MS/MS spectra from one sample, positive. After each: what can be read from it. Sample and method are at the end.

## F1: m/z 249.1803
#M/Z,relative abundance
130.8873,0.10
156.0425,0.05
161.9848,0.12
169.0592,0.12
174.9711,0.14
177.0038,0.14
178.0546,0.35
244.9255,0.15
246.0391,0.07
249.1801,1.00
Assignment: The ion is C14H26NaO2+. This ion alone may not settle the call. Much of the strong signal is not assigned to this ion. Observed at 4.1 min.

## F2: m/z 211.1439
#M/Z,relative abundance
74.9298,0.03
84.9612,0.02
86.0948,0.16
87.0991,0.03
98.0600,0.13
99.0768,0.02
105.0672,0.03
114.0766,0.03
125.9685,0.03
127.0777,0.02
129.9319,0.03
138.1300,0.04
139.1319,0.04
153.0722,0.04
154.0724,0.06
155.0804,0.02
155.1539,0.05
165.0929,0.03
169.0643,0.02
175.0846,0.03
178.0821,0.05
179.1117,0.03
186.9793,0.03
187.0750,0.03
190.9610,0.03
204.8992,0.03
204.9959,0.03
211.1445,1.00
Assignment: Likely formula C11H18N2O2 ([M+H]+, ion C11H19N2O2+). Observed at 4.4 min.

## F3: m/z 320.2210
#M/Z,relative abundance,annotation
84.9593,0.10,
85.1031,0.09,
103.0540,0.09,C8H7+
107.0473,0.12,C7H7O+
120.0810,0.63,C8H10N+
136.9194,0.08,
149.0610,0.09,C9H9O2+
154.8942,0.10,
155.1414,0.11,C10H19O+
160.0587,0.12,
166.0860,1.00,C9H12NO2+
167.0892,0.11,
191.9673,0.11,
197.1295,0.05,
197.1480,0.12,
203.0042,0.09,
212.9861,0.15,
230.0158,0.13,
252.1124,0.15,
253.0828,0.08,
256.0601,0.08,
275.1480,0.08,
279.9437,0.14,
303.0658,0.08,
317.0958,0.10,
Assignment: Tentatively Phe-C10:0, CCCCCCCCCC(=O)NC(Cc1ccccc1)C(=O)O or a related isomer (C19H29NO3, [M+H]+). Likely class: Carboxylic acids and derivatives. Observed at 4.6 min.
Structure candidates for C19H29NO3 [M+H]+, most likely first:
- 43% Phe-C10:0, CCCCCCCCCC(=O)NC(Cc1ccccc1)C(=O)O
- 9% 2-(3,7-dimethyloctanoylamino)-3-phenylpropanoic acid, CC(C)CCCC(C)CC(=O)NC(Cc1ccccc1)C(=O)O
- 48% none of these

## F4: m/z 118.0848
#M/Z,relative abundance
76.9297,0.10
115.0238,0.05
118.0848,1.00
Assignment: Likely inorganic or metal-containing ion. This scan alone may not settle the call. Observed at 5.2 min.

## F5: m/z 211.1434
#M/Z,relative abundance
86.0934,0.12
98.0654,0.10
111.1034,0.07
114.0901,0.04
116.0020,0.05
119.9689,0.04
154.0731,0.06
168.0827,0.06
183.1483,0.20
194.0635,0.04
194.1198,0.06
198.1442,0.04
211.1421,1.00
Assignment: Likely formula C11H18N2O2 ([M+H]+, ion C11H19N2O2+). Observed at 5.5 min.

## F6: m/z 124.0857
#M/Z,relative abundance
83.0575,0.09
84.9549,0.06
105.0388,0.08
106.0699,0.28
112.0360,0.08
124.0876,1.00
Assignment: The ion is C6H10N3+. This scan alone may not settle the call. Observed at 5.6 min.

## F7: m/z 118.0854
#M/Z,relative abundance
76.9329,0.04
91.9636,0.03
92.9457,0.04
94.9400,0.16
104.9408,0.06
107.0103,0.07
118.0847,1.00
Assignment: The ion is C5H12NO2+. This scan alone may not settle the call. Observed at 5.8 min.

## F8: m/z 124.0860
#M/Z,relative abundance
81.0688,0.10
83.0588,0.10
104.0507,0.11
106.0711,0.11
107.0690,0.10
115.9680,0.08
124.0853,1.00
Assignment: The ion is C6H10N3+. This scan alone may not settle the call. Observed at 6.2 min.

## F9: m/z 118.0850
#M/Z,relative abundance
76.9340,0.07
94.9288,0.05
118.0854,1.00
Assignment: Tentative composition C5H12NO2+. This scan alone may not settle the call. Observed at 6.3 min.

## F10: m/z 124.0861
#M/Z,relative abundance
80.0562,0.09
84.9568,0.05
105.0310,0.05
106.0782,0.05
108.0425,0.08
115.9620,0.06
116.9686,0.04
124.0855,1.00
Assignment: Tentative composition C6H10N3+. This scan alone may not settle the call. Observed at 6.7 min.

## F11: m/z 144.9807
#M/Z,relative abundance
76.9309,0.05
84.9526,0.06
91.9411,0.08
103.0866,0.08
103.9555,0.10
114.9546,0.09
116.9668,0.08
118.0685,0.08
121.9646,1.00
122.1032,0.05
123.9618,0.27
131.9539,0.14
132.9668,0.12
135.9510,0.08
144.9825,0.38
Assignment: Likely inorganic or metal-containing ion. Observed at 7.5 min.

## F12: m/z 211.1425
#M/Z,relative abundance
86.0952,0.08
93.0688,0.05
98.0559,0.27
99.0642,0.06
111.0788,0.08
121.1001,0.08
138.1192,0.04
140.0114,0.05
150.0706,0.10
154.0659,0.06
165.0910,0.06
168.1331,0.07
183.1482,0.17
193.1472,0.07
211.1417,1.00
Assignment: The ion is C11H19N2O2+. This scan alone may not settle the call. Observed at 7.6 min.

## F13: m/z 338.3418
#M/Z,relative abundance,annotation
83.0850,0.19,C6H11+
85.1006,0.08,C6H13+
95.0840,0.05,C7H11+
97.0658,0.20,C6H9O+
97.1009,0.16,C7H13+
100.0739,0.08,C5H10NO+
109.0982,0.10,
111.1167,0.10,C8H15+
121.1089,0.05,
123.1170,0.07,C9H15+
125.0972,0.11,C8H13O+
128.1055,0.07,C7H14NO+
135.1150,0.13,C10H15+
139.1200,0.06,
149.1337,0.06,C11H17+
153.1573,0.06,
156.1465,0.06,
163.1524,0.08,
184.1695,0.05,C11H22NO+
191.1774,0.07,
209.1917,0.05,C14H25O+
240.2310,0.07,C15H30NO+
265.2498,0.05,C18H33O+
268.2645,0.08,C17H34NO+
279.2701,0.08,C19H35O+
303.3026,0.15,C22H39+
321.3158,0.28,C22H41O+
338.3417,1.00,precursor
Assignment: Tentatively the lipid FA 22:1 amide (C22H43NO, [M+H]+). Observed at 7.9 min.

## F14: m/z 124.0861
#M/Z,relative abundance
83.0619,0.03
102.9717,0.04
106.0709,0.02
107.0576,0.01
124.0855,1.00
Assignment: Tentative composition C6H10N3+. Observed at 8.0 min.

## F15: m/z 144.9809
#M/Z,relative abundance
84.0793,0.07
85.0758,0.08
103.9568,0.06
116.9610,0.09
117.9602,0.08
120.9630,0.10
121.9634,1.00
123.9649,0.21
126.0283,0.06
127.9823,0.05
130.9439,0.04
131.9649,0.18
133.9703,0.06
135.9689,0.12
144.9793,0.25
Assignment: Likely inorganic or metal-containing ion. Observed at 8.2 min.

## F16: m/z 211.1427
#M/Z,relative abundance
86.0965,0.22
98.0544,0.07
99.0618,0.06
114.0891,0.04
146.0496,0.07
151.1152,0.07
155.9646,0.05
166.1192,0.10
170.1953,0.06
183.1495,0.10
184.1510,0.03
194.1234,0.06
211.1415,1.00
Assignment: The ion is C11H19N2O2+. This scan alone may not settle the call. Observed at 8.7 min.

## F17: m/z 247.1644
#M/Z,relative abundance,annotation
116.9705,0.08,
120.0756,0.07,
123.0921,0.10,C7H11N2+
124.0861,1.00,C6H10N3+
135.9651,0.10,
148.0760,0.08,
182.0003,0.10,
195.8659,0.07,
206.1349,0.07,
212.8746,0.10,
214.8851,0.10,
220.0863,0.10,
230.8846,0.12,
247.1642,0.08,precursor
Assignment: Tentative composition C12H19N6+. This scan alone may not settle the call. Observed at 8.7 min.

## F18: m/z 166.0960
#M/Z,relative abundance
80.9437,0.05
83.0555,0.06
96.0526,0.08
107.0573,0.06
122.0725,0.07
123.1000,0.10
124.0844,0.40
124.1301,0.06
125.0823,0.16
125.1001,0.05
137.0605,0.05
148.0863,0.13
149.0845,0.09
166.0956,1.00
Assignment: Tentative composition C8H12N3O+. This scan alone may not settle the call. Observed at 8.8 min.

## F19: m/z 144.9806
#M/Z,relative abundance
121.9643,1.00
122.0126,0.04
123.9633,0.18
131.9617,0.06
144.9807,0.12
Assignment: Likely inorganic or metal-containing ion. Observed at 8.8 min.

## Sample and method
Species named by the depositors: Escherichia coli
Mass spectrometer: maXis 4G
Material: culture supernatant
Extract: solid-phase extraction, methanol eluate
Medium: tryptic soy broth
Project: AMG Bloom Attack
